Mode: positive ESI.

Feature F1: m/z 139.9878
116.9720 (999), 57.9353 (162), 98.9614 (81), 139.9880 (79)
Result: Reads as inorganic or metal-containing ion. Retention time: 9.9 min.

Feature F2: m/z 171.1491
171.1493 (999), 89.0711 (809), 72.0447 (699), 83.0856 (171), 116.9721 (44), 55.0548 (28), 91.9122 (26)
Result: Likely formula C9H18N2O ([M+H]+, ion C9H19N2O+). Retention time: 9.7 min.
Structure candidates for C9H18N2O [M+H]+, most likely first: 3-Cyclohexyl-1,1-dimethylurea, CN(C)C(=O)NC1CCCCC1, p=0.28 | other, p=0.72
Assigned peaks: m/z 171.1493 precursor | m/z 89.0711 C3H9N2O+ (C6H10 lost) | m/z 83.0856 C6H11+ (C3H8N2O lost) | m/z 72.0447 C3H6NO+ (C6H13N lost)

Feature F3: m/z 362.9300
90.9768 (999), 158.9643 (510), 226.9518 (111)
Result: Probably not a sample metabolite as such: salt cluster ion, C2H9O10SNa6+. Retention time: 9.9 min.

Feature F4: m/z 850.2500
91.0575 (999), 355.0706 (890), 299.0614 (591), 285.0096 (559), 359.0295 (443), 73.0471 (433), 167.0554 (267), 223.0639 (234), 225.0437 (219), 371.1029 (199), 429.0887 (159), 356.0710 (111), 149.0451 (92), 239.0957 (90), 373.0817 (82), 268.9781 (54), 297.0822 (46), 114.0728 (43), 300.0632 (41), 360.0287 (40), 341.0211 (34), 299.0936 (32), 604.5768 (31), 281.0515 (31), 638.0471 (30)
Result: Reads as siloxane background ion. Retention time: 9.9 min.

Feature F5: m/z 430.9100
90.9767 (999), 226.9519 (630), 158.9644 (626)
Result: Reads as inorganic or metal-containing ion. Retention time: 10.1 min.

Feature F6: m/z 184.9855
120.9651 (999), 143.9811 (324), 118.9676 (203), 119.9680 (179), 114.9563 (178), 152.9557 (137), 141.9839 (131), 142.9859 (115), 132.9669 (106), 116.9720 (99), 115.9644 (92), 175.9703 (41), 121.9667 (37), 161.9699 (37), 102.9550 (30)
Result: Reads as inorganic or metal-containing ion. Retention time: 9.5 min.

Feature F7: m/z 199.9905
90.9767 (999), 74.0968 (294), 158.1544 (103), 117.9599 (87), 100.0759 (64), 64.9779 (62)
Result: Reads as inorganic or metal-containing ion. Retention time: 9.6 min.

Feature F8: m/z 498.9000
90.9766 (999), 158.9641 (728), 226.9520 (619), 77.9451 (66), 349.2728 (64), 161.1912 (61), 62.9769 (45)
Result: Probably not a sample metabolite as such: salt cluster ion, C7H3O10F6Na6+. Retention time: 9.7 min.

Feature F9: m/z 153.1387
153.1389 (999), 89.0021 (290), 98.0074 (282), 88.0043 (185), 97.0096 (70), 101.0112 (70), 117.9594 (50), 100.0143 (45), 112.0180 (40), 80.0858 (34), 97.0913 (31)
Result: Tentative composition C9H17N2+. A better scan would help confirm this. Retention time: 10.0 min.

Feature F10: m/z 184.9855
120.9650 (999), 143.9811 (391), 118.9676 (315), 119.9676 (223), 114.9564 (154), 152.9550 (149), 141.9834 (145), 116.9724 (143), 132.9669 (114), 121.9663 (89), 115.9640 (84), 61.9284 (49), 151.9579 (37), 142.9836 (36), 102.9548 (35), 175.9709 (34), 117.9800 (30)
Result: Reads as inorganic or metal-containing ion. Retention time: 10.0 min.

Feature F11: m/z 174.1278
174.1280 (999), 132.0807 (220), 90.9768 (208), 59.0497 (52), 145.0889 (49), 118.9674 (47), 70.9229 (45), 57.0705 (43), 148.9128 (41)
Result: Tentative composition C12H16N+. Retention time: 10.1 min.

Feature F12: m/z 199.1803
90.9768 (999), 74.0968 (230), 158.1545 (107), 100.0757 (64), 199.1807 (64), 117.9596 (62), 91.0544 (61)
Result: Tentative composition C11H23N2O+. Much of the strong signal is not assigned to this ion. Retention time: 9.9 min.

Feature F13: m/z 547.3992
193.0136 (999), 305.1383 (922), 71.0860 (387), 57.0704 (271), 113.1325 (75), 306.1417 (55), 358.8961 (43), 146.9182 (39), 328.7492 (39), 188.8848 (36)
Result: Likely formula C33H54O6 ([M+H]+, ion C33H55O6+). Retention time: 10.1 min.
Structure candidates for C33H54O6 [M+H]+, most likely first: Tris(2-ethylhexyl)trimellitate, CCCCC(CC)COC(=O)c1ccc(C(=O)OCC(CC)CCCC)c(C(=O)OCC(CC)CCCC)c1, p=0.30 | tris(6-methylheptyl) benzene-1,2,4-tricarboxylate, CC(C)CCCCCOC(=O)c1ccc(C(=O)OCCCCCC(C)C)c(C(=O)OCCCCCC(C)C)c1, p=0.12 | trioctyl benzene-1,2,4-tricarboxylate, CCCCCCCCOC(=O)c1ccc(C(=O)OCCCCCCCC)c(C(=O)OCCCCCCCC)c1, p=0.11 | tris(2-ethylhexyl) benzene-1,2,3-tricarboxylate, CCCCC(CC)COC(=O)c1cccc(C(=O)OCC(CC)CCCC)c1C(=O)OCC(CC)CCCC, p=0.04 | tris(6-methylheptyl) benzene-1,2,3-tricarboxylate, CC(C)CCCCCOC(=O)c1cccc(C(=O)OCCCCCC(C)C)c1C(=O)OCCCCCC(C)C, p=0.04 | other, p=0.39
Assigned peaks: m/z 305.1383 C17H21O5+ | m/z 193.0136 C9H5O5+ | m/z 113.1325 C8H17+ | m/z 71.0860 C5H11+ | m/z 57.0704 C4H9+

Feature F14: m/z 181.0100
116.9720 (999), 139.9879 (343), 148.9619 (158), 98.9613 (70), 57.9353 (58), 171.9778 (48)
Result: Reads as inorganic or metal-containing ion. Retention time: 9.9 min.

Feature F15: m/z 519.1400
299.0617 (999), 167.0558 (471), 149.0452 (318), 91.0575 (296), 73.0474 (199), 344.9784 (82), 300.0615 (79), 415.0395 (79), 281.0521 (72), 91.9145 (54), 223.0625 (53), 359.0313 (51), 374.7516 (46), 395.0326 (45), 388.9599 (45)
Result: Reads as siloxane background ion. Retention time: 10.0 min.

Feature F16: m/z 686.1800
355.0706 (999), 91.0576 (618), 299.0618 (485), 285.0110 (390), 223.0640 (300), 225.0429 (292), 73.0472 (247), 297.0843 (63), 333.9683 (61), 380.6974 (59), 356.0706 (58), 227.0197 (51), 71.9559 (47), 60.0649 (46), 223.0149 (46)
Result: Reads as siloxane background ion. Retention time: 9.8 min.

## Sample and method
Species: Rattus norvegicus
Mass spectrometer: Q Exactive
Preparation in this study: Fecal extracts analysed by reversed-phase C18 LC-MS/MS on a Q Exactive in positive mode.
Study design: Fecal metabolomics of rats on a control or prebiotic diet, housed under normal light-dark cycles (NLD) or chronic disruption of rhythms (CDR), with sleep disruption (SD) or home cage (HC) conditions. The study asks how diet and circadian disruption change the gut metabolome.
Sample metadata: treatment: control diet; setting: chronic disruption of rhythms; material: feces
Data set: ONR Primary - Rat - fecal
Keywords: ONR, Stool, metabolomics, sleep, GNPS
Accession: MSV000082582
